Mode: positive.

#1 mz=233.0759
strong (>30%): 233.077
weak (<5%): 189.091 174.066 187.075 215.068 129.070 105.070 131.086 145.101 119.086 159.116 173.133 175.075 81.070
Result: Low-mass fragments fit 145.101 C11H13+, 131.086 C10H11+, 129.070 C10H9+, 119.086 C9H11+, 105.070 C8H9+, 81.070 C6H9+. The spectrum may be mixed. Eluted at 5.8 min. CE 40.

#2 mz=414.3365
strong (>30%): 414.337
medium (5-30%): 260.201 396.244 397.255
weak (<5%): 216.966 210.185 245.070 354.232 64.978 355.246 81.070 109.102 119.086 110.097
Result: Best ion formula, uncertain: C27H44NO2+. The spectrum may be mixed. Eluted at 5.8 min. CE 40.

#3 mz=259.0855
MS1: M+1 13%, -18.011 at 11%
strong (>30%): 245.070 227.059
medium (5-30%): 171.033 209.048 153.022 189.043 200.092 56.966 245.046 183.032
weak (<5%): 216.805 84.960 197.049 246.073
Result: Likely metal adduct ion. Confidence 0.89. Eluted at 5.8 min. CE 40.

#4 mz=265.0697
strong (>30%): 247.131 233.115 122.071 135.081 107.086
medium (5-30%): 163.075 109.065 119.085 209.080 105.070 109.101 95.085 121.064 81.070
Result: The ion is C12H10N4NaO2+. Another ion of the same compound would help confirm this. The spectrum may be mixed. Eluted at 5.8 min. CE 40.

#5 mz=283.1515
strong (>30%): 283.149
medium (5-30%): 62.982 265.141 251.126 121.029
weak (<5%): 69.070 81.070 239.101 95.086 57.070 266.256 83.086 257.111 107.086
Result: C13H24NaO5+; most likely C13H24O5 as [M+Na]+. No structure assigned. A better scan would help confirm this. Confidence 0.79. The spectrum may be mixed. Eluted at 5.8 min. CE 40.
Peak formulas, by exact mass: 57.070: C4H9+ | 69.070: C5H9+ | 81.070: C6H9+ | 83.086: C6H11+ | 95.086: C7H11+ loss of C6H13NaO5 | 107.086: C8H11+ loss of C5H13NaO5 | 121.029: C7H5O2+ loss of C6H19NaO3 | 251.126: C12H20NaO4+ loss of CH4O | 265.141: C13H22NaO4+ loss of H2O | 283.149: C13H24NaO5+ (precursor)

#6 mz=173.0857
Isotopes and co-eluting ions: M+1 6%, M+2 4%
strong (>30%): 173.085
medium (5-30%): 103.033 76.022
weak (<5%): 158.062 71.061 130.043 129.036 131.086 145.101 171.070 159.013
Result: Likely 3-N,3-N,5-N,5-N-tetramethyl-1,2,4-thiadiazole-3,5-diamine, CN(C)c1nsc(N(C)C)n1 (C6H12N4S, [M+H]+). Class: Organonitrogen compounds. Confidence 0.75. Eluted at 5.8 min. CE 40.
Ranked candidates for C6H12N4S [M+H]+: 3-N,3-N,5-N,5-N-tetramethyl-1,2,4-thiadiazole-3,5-diamine, CN(C)c1nsc(N(C)C)n1, p=0.75 | something else, p=0.25
Peak formulas, by exact mass: 71.061: C3H7N2+ loss of C3H6N2S | 76.022: C2H6NS+ loss of C4H7N3 | 103.033: C3H7N2S+ loss of C3H6N2 | 130.043: C4H8N3S+ loss of C2H5N | 173.085: C6H13N4S+ (precursor)

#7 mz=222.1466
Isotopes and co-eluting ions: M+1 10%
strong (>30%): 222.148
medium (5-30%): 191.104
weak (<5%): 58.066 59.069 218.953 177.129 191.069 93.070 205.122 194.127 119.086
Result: Best ion formula, uncertain: C11H21NNaO2+. Confidence 0.66. Eluted at 5.8 min. CE 40.
Peak formulas, by exact mass: 58.066: C3H8N+ loss of C8H13NaO2 | 93.070: C7H9+ loss of C4H12NNaO2 | 119.086: C9H11+ loss of C2H10NNaO2 | 191.104: C10H16NaO2+ loss of CH5N | 222.148: C11H21NNaO2+ (precursor)

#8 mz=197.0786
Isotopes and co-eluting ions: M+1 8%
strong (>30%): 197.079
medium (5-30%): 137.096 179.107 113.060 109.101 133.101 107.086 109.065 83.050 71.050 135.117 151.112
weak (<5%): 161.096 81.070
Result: Best ion formula, uncertain: C8H14NaO4+. Confidence 0.59. Eluted at 5.8 min. CE 40.
Peak formulas, by exact mass: 71.050: C4H7O+ loss of C4H7NaO3 | 81.070: C6H9+ loss of C2H5NaO4 | 83.050: C5H7O+ loss of C3H7NaO3 | 109.065: C7H9O+ loss of CH5NaO3 | 113.060: C6H9O2+ loss of C2H5NaO2 | 197.079: C8H14NaO4+ (precursor)

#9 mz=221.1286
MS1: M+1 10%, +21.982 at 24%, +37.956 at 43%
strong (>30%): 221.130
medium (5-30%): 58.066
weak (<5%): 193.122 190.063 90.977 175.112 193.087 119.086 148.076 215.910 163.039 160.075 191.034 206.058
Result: Tentatively O=c1cccc2n1CC1CC2CN(CO)C1 (C12H16N2O2, [M+H]+). Confidence 0.62. Eluted at 5.8 min. CE 40.
Ranked candidates for C12H16N2O2 [M+H]+: O=c1cccc2n1CC1CC2CN(CO)C1, p=0.62 | something else, p=0.38
Peak formulas, by exact mass: 58.066: C3H8N+ loss of C9H9NO2 | 119.086: C9H11+ loss of C3H6N2O2 | 148.076: C9H10NO+ loss of C3H7NO | 160.075: C10H10NO+ loss of C2H7NO | 221.130: C12H17N2O2+ (precursor)

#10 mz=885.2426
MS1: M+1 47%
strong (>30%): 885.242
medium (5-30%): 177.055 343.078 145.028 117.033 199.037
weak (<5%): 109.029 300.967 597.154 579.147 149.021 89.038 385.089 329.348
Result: Tentatively COc1cc(C=CC(=O)OCC2OC(COC(C)=O)(OC3OC(COC(C)=O)C(OC(C)=O)C(O)C3OC(C)=O)C(OC(=O)C=Cc3ccc(O)c(OC)c3)C2O)ccc1O or a related isomer (C40H46O21, [M+Na]+). Class: Carboxylic acids and derivatives. Confidence 0.52. Eluted at 5.8 min. CE 40.
Ranked candidates for C40H46O21 [M+Na]+: COc1cc(C=CC(=O)OCC2OC(COC(C)=O)(OC3OC(COC(C)=O)C(OC(C)=O)C(O)C3OC(C)=O)C(OC(=O)C=Cc3ccc(O)c(OC)c3)C2O)ccc1O, p=0.52 | COc1cc(C=CC(=O)OCC2OC(COC(C)=O)(OC3OC(COC(C)=O)C(OC(C)=O)C(OC(C)=O)C3O)C(OC(=O)C=Cc3ccc(O)c(OC)c3)C2O)ccc1O, p=0.10 | COc1cc(C=CC(=O)OCC2OC(COC(C)=O)(OC3OC(COC(C)=O)C(O)C(OC(C)=O)C3OC(C)=O)C(OC(=O)C=Cc3ccc(O)c(OC)c3)C2O)ccc1O, p=0.08 | COc1cc(C=CC(=O)OCC2OC(CO)(OC3OC(COC(C)=O)C(OC(C)=O)C(OC(C)=O)C3OC(C)=O)C(OC(=O)C=Cc3ccc(O)c(OC)c3)C2O)ccc1O, p=0.05 | something else, p=0.25
Peak formulas, by exact mass: 89.038: C7H5+ | 109.029: C6H5O2+ | 117.033: C8H5O+ | 145.028: C9H5O2+ | 149.021: C6H6NaO3+ | 177.055: C10H9O3+ | 199.037: C10H8NaO3+ | 343.078: C16H16NaO7+ | 385.089: C18H18NaO8+ | 579.147: C28H28NaO12+ | 597.154: C19H33O21+ | 885.242: C40H46NaO21+ (precursor)

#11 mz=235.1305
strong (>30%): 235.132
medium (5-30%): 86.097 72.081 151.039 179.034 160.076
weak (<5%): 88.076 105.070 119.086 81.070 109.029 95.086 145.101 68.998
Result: Low-mass fragments fit 95.086 C7H11+, 88.076 C4H10NO+, 86.097 C5H12N+, 81.070 C6H9+, 72.081 C4H10N+. The spectrum may be mixed. Eluted at 5.8 min. CE 40.

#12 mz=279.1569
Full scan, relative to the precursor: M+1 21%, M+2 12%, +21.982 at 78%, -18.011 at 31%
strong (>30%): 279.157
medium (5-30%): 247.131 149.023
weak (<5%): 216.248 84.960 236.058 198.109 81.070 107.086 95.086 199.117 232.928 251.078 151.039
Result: Best ion formula, uncertain: C14H24NaO4+. A better scan would help confirm this. Eluted at 5.9 min. CE 40.

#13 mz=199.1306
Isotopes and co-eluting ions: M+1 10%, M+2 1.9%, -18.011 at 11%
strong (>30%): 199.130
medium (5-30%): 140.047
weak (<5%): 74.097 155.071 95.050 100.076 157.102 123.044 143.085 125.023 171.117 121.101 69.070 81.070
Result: Low-mass fragments fit 74.097 C4H12N+. Eluted at 5.9 min. CE 40.

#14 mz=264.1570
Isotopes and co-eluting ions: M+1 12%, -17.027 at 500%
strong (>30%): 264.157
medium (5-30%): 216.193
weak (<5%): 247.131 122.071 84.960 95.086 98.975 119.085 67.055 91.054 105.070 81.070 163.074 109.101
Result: The ion is C13H23NNaO3+. Another ion of the same compound would help confirm this. Confidence 0.93. Eluted at 5.9 min. CE 40.
Peak formulas, by exact mass: 67.055: C5H7+ loss of C8H16NNaO3 | 81.070: C6H9+ loss of C7H14NNaO3 | 91.054: C7H7+ loss of C6H16NNaO3 | 95.086: C7H11+ loss of C6H12NNaO3 | 105.070: C8H9+ loss of C5H14NNaO3 | 109.101: C8H13+ loss of C5H10NNaO3 | 119.085: C9H11+ loss of C4H12NNaO3 | 247.131: C13H20NaO3+ loss of NH3 | 264.157: C13H23NNaO3+ (precursor)

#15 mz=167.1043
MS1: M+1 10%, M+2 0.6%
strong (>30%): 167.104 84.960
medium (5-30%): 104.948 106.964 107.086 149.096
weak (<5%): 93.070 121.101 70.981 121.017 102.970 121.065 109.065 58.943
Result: Low-mass fragments fit 109.065 C7H9O+, 93.070 C7H9+. Eluted at 5.9 min. CE 40.

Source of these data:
Organism: Triticum aestivum
MS platform: Thermo Q Exactive HF-X Orbitrap
Sample metadata: material: grain; strain: Zhengmai 7698; method: positive polarity, C18; extract: 80% methanol; sample source: wheat grains; cultivar: ZM7698
Title: Comparative untargeted metabolomics analysis the wheat grains in cultivars zhengmai 7698 and zhoumai 22
